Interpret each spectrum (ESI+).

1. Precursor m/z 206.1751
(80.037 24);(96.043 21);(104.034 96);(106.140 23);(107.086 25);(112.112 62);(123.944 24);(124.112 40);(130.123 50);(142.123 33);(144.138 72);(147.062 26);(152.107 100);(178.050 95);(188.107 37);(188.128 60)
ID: Ion formula probably C10H24NO3+. RT = 1.0 min

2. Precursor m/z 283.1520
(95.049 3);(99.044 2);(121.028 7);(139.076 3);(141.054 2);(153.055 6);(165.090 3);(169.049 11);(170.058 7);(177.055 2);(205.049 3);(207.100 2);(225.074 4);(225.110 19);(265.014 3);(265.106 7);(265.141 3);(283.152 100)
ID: Ion formula probably C13H24NaO5+. RT = 0.9 min.
Peak assignments: 95.049: C6H7O+ | 99.044: C5H7O2+ | 121.028: C7H5O2+ | 139.076: C8H11O2+ | 141.054: C7H9O3+ | 153.055: C8H9O3+ | 225.074: C9H14NaO5+ | 225.110: C10H18NaO4+ | 265.141: C13H22NaO4+ | 283.152: precursor

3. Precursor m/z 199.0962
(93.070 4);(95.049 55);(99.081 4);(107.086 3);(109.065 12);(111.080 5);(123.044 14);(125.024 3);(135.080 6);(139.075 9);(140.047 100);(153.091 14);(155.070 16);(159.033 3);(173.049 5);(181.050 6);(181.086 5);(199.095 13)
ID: Likely formula C10H14O4 ([M+H]+, ion C10H15O4+). This scan alone may not settle the call. RT = 0.9 min.
Peak assignments: 95.049: C6H7O+ | 99.081: C6H11O+ | 109.065: C7H9O+ | 111.080: C7H11O+ | 123.044: C7H7O2+ | 139.075: C8H11O2+ | 140.047: C7H8O3+• | 153.091: C9H13O2+ | 155.070: C8H11O3+ | 181.086: C10H13O3+ | 199.095: precursor

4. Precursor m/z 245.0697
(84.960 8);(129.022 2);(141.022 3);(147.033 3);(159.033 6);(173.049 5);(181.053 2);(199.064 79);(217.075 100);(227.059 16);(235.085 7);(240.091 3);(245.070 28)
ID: Likely metal adduct ion. RT = 0.8 min

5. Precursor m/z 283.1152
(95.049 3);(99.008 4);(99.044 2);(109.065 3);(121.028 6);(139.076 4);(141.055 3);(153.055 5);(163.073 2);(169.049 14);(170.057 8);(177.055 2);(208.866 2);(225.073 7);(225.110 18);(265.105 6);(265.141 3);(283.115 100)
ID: Likely formula C12H20O6 ([M+Na]+, ion C12H20NaO6+). RT = 1.0 min.
Peak assignments: 95.049: C6H7O+ | 99.008: C4H3O3+ | 99.044: C5H7O2+ | 109.065: C7H9O+ | 121.028: C7H5O2+ | 139.076: C8H11O2+ | 141.055: C7H9O3+ | 153.055: C8H9O3+ | 163.073: C8H12NaO2+ | 169.049: C8H9O4+ | 170.057: C8H10O4+• | 177.055: C10H9O3+ | 225.073: C9H14NaO5+ | 225.110: C10H18NaO4+ | 265.105: C12H18NaO5+ | 283.115: precursor
Chance of each structure for C12H20O6 [M+Na]+: CC1(C)OC2C(O)C3OC(C)(C)OC3C(O)C2O1, p=4% | CC1(C)OCC(C2OC(O)C3OC(C)(C)OC32)O1, p=4% | CC1(C)OCC(C2OC(O)C3(O)C(C)(C)C23O)O1, p=3% | none of these, p=89%

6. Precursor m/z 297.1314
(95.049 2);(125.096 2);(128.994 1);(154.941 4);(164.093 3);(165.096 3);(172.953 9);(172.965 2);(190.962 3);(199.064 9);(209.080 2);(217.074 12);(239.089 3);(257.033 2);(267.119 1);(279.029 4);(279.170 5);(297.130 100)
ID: Ion formula probably C13H22NaO6+. Another ion of the same compound would help confirm this. RT = 0.9 min

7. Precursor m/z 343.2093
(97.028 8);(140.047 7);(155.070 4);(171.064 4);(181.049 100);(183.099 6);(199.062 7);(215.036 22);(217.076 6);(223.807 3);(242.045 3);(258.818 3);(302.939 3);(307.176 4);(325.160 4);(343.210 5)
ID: Ion formula probably C16H32NaO6+. This scan alone may not settle the call. RT = 0.9 min

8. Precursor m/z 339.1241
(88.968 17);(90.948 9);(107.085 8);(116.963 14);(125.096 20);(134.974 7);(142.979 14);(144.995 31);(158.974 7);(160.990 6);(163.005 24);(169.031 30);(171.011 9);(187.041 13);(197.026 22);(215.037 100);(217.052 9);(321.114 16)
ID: Probably not a sample metabolite as such: iron adduct ion, FeC16H27O4+. RT = 0.9 min

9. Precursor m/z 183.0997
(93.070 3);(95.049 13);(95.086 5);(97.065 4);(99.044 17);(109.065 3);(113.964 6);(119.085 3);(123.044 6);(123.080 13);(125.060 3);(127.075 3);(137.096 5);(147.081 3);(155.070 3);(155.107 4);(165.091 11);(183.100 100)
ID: By mass alone: 155.107 C9H15O2+, 137.096 C9H13O+, 127.075 C7H11O2+, 125.060 C7H9O2+, 123.044 C7H7O2+, 119.085 C9H11+, 109.065 C7H9O+, 99.044 C5H7O2+, 95.086 C7H11+, 95.049 C6H7O+, 93.070 C7H9+. No confident formula. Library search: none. RT = 1.0 min

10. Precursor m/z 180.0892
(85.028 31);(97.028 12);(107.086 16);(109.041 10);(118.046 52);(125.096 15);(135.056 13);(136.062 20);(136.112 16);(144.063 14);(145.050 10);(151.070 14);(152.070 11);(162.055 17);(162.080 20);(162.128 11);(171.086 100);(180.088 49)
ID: Losses from the precursor: H2O to 162.080. By mass alone: 107.086 C8H11+. No confident formula. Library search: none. RT = 0.8 min

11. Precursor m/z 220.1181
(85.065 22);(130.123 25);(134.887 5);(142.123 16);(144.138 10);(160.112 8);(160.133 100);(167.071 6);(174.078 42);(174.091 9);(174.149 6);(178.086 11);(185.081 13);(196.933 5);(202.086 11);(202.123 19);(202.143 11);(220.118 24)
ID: Likely formula C9H17NO5 ([M+H]+, ion C9H18NO5+). This scan alone may not settle the call. RT = 0.7 min.
Peak assignments: 85.065: C5H9O+ | 130.123: C7H16NO+ | 142.123: C8H16NO+ | 185.081: C9H13O4+ | 220.118: precursor
Chance of each structure for C9H17NO5 [M+H]+: 4-amino-2-hydroxy-2-(2-methylpropyl)pentanedioic acid, CC(C)CC(O)(CC(N)C(=O)O)C(=O)O, p=13% | none of these, p=87%

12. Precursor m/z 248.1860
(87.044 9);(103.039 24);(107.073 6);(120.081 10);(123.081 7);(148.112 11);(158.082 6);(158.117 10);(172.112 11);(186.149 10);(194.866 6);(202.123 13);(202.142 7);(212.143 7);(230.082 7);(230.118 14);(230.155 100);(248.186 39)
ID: Ion formula probably C12H26NO4+. This scan alone may not settle the call. RT = 0.7 min

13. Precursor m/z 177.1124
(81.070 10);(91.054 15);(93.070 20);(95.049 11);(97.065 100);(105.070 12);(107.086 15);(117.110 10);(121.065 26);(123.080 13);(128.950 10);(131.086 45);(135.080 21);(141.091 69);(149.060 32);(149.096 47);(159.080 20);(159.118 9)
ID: Losses from the precursor: 2 H2O to 141.091. No confident formula. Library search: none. RT = 0.6 min

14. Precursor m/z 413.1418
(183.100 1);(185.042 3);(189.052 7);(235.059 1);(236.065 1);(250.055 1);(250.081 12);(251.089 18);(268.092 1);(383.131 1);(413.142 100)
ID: [M+Na]+ of C17H26O10; a weak lead is COc1cc(CC(O)CO)cc(OC)c1OC1OC(CO)C(O)C(O)C1O or something close to it. RT = 0.6 min.
Peak assignments: 185.042: C6H10NaO5+ | 189.052: C9H10NaO3+ | 250.081: C11H15NaO5+• | 251.089: C11H16NaO5+ | 383.131: C16H24NaO9+ | 413.142: precursor
Chance of each structure for C17H26O10 [M+Na]+: COc1cc(CC(O)CO)cc(OC)c1OC1OC(CO)C(O)C(O)C1O, p=63% | none of these, p=37%

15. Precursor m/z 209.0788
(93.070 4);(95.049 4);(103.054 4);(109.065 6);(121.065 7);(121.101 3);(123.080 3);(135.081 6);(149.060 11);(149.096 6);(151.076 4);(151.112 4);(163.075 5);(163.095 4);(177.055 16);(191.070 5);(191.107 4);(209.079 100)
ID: Likely formula C9H14O4 ([M+Na]+, ion C9H14NaO4+). Another ion of the same compound would help confirm this. RT = 0.8 min.
Peak assignments: 93.070: C7H9+ | 95.049: C6H7O+ | 103.054: C8H7+ | 109.065: C7H9O+ | 121.065: C8H9O+ | 149.060: C9H9O2+ | 151.076: C9H11O2+ | 209.079: precursor

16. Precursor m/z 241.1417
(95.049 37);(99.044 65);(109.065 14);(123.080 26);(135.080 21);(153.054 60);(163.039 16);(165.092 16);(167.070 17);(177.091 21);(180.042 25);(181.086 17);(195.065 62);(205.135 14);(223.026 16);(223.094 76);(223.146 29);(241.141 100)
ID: By mass alone: 165.092 C10H13O2+, 109.065 C7H9O+, 99.044 C5H7O2+, 95.049 C6H7O+. No confident formula. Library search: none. RT = 1.0 min

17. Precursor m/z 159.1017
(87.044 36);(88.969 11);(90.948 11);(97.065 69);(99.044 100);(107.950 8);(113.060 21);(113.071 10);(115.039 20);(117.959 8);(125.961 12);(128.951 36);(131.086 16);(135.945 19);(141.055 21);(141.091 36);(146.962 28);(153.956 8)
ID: Likely formula C8H14O3 ([M+H]+, ion C8H15O3+). RT = 0.6 min.
Peak assignments: 87.044: C4H7O2+ | 97.065: C6H9O+ | 99.044: C5H7O2+ | 113.060: C6H9O2+ | 115.039: C5H7O3+ | 141.091: C8H13O2+

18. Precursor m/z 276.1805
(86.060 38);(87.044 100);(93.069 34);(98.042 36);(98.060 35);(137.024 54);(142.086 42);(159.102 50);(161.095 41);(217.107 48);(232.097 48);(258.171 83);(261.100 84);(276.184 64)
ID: Ion formula probably C13H26NO5+. RT = 0.7 min.
Peak assignments: 86.060: C4H8NO+ | 87.044: C4H7O2+ | 98.060: C5H8NO+ | 137.024: C7H5O3+ | 142.086: C7H12NO2+ | 159.102: C8H15O3+ | 161.095: C11H13O+ | 217.107: C10H17O5+ | 258.171: C13H24NO4+

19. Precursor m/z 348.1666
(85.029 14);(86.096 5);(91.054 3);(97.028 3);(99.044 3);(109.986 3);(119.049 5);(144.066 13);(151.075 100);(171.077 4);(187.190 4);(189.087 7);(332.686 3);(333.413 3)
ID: [M+NH4]+ of C15H22O8; a weak lead is COc1cc(CCO)ccc1OC1OC(CO)C(O)C(O)C1O or something close to it. RT = 0.8 min.
Peak assignments: 85.029: C4H5O2+ | 119.049: C8H7O+ | 151.075: C9H11O2+

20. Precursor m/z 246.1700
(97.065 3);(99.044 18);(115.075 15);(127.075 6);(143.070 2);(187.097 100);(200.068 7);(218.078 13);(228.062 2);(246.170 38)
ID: Likely formula C12H24NO4 ([M]+, ion C12H24NO4+). Likely class: Organonitrogen compounds. RT = 0.9 min.
Peak assignments: 99.044: C5H7O2+ | 115.075: C6H11O2+ | 127.075: C7H11O2+ | 187.097: C9H15O4+ | 246.170: precursor

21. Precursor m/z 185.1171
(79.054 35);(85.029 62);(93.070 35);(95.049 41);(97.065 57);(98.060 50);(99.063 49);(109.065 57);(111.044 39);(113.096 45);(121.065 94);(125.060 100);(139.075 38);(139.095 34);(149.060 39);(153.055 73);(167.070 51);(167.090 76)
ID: Likely formula C10H16O3 ([M+H]+, ion C10H17O3+). RT = 0.7 min.
Peak assignments: 79.054: C6H7+ | 85.029: C4H5O2+ | 93.070: C7H9+ | 95.049: C6H7O+ | 97.065: C6H9O+ | 109.065: C7H9O+ | 111.044: C6H7O2+ | 113.096: C7H13O+ | 121.065: C8H9O+ | 125.060: C7H9O2+ | 139.075: C8H11O2+

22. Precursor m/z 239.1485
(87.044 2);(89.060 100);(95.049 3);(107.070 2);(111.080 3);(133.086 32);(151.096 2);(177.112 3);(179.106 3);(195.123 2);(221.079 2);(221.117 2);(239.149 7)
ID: [M+H]+ of C10H22O6, probably pentaethylene glycol, OCCOCCOCCOCCOCCO. Likely class: Organooxygen compounds. RT = 0.9 min.
Peak assignments: 89.060: C4H9O2+ (piece *CCOCCO) | 239.149: precursor
Chance of each structure for C10H22O6 [M+H]+: pentaethylene glycol, OCCOCCOCCOCCOCCO, p=88% | none of these, p=12%

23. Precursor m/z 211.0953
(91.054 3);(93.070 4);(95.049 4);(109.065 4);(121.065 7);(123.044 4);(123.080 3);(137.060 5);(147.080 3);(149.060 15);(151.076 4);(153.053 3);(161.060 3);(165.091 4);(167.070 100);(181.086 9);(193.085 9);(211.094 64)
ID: Ion formula probably C9H16NaO4+. The call may need more than this one scan. RT = 0.7 min

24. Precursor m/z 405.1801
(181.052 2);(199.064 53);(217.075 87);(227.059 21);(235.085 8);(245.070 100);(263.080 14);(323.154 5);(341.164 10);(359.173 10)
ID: Losses from the precursor: CH2O2 + H2O to 341.164. Ranked ion formulas (unconfirmed): C15H35O8P2+, score 0.40; C16H29N4O6S+, score 0.16; C20H31NaO5P+, score 0.12. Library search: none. RT = 0.9 min

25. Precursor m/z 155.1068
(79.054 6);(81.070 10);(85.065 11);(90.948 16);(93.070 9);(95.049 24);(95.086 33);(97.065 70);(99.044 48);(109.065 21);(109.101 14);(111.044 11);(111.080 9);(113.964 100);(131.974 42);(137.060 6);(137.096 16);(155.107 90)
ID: Likely formula C9H14O2 ([M+H]+, ion C9H15O2+). RT = 1.0 min.
Peak assignments: 79.054: C6H7+ | 81.070: C6H9+ | 85.065: C5H9O+ | 93.070: C7H9+ | 95.049: C6H7O+ | 95.086: C7H11+ | 97.065: C6H9O+ | 99.044: C5H7O2+ | 109.065: C7H9O+ | 109.101: C8H13+ | 111.044: C6H7O2+ | 111.080: C7H11O+ | 137.096: C9H13O+ | 155.107: precursor

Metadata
Species named by the depositors: Homo sapiens
Mass spectrometer: Q Exactive
Preparation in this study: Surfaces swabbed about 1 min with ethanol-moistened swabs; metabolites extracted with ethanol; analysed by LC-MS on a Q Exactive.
Setting: house
Extract: ethanol
Material: surface swab
Project: Homechem LCMS data
Tags: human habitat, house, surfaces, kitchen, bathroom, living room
